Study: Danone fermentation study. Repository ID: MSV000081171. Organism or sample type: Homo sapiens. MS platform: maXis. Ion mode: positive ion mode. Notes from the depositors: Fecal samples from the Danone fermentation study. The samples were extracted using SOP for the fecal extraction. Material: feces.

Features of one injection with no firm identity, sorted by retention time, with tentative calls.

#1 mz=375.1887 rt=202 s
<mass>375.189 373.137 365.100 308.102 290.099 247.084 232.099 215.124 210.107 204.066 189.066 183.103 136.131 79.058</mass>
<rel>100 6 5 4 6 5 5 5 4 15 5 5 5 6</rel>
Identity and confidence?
Best ion formula, uncertain: C18H28N2NaO5+. Another ion of the same compound would help confirm this.

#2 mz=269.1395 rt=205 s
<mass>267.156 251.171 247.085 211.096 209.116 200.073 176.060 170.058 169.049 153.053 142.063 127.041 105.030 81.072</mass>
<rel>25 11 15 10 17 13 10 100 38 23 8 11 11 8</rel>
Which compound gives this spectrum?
Ranked ion formulas (unconfirmed): C14H21O5+ (35% of fragment height). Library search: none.

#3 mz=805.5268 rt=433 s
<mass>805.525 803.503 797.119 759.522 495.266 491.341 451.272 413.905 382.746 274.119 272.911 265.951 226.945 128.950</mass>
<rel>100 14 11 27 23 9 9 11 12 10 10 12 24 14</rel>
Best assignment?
Mass differences fit CH2O2 to 759.522. No confident formula. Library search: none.

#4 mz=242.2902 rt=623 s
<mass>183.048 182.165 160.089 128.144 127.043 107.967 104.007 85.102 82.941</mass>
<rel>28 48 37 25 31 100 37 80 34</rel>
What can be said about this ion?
No confident formula. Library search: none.
